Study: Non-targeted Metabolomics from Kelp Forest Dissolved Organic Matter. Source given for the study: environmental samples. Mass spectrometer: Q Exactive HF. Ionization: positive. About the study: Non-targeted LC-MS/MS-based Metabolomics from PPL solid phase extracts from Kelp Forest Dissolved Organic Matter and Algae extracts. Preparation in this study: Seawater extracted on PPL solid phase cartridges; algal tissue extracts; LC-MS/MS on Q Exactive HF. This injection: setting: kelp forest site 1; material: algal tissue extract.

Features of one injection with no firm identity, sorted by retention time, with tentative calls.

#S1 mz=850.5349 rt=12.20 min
850.5422 = 8 C48H78NNaO8P+ (precursor) | 667.4709 = 26 | 546.3146 = 5 | 303.3254 = 5 | 217.7652 = 7 | 146.9816 = 25 C2H5NaO4P+ | 95.0859 = 4 C7H11+ | 91.0545 = 6 C7H7+ | 86.0969 = 14 C5H12N+ | 79.0548 = 4 C6H7+ | 74.0970 = 100 C4H12N+
Call: Ion C48H78NNaO8P+, likely [M+Na]+ of C48H78NO8P; structure open. Class: Glycerophospholipids. This scan alone may not settle the call.

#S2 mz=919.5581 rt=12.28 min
877.5433 = 7 | 859.5334 = 26 | 599.2519 = 41 C33H35N4O7+ | 581.2404 = 100 C33H33N4O6+ | 571.2546 = 24 | 567.2185 = 5 | 553.2446 = 8 C32H33N4O5+ | 539.2274 = 14 C28H33N3O8+• | 515.2650 = 8 | 511.2281 = 11 C36H31O3+ | 483.2364 = 5 | 303.3395 = 7 | 292.0954 = 5 | 146.9810 = 4
Call: Ion formula probably C55H75N4O8+.

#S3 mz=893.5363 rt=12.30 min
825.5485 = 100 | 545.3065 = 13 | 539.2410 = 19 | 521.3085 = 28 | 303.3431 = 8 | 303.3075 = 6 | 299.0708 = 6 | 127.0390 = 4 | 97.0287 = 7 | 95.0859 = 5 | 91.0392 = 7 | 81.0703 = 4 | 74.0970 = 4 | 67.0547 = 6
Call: Small ions: 97.0287 C5H5O2+, 91.0392 C3H7O3+, 67.0547 C5H7+.

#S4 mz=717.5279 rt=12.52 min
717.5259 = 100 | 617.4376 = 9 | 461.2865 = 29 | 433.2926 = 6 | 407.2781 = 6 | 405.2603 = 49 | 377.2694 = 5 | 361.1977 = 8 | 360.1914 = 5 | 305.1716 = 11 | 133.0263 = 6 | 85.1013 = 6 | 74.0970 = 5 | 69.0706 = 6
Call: Small ions: 85.1013 C6H13+, 74.0970 C4H12N+.

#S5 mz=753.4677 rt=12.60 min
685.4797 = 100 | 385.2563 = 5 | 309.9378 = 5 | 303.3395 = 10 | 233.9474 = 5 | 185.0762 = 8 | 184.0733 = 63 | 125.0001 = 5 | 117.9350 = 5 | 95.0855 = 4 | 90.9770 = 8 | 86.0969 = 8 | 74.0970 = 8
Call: Small ions: 86.0969 C5H12N+, 74.0970 C4H12N+.

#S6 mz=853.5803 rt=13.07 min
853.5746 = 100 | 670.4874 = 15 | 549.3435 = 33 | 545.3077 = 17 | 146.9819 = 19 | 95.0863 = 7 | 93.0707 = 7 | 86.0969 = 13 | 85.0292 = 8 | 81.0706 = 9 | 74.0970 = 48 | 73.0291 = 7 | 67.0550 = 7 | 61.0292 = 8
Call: Small ions: 86.0969 C5H12N+, 74.0970 C4H12N+, 73.0291 C3H5O2+. Commonly read as 86.0969 (leucine or isoleucine immonium), though other structures fit.

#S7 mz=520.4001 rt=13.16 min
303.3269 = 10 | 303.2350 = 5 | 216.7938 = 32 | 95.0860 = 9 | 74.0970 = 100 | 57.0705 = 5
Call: Small ions: 95.0860 C7H11+, 74.0970 C4H12N+.

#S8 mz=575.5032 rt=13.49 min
575.5096 = 21 C37H67O4+ (precursor) | 303.3331 = 29 | 123.1171 = 19 C9H15+ | 109.1017 = 47 C8H13+ | 97.1015 = 24 C7H13+ | 95.0861 = 89 C7H11+ | 85.1016 = 42 C6H13+ | 83.0861 = 26 C6H11+ | 81.0705 = 100 C6H9+ | 74.0971 = 29 | 71.0862 = 55 C5H11+ | 69.0704 = 28 C5H9+ | 67.0548 = 58 C5H7+ | 57.0706 = 74 C4H9+
Call: Ion C37H67O4+, likely [M+H-H2O]+ of C37H68O5; structure open. Class: Glycerolipids.
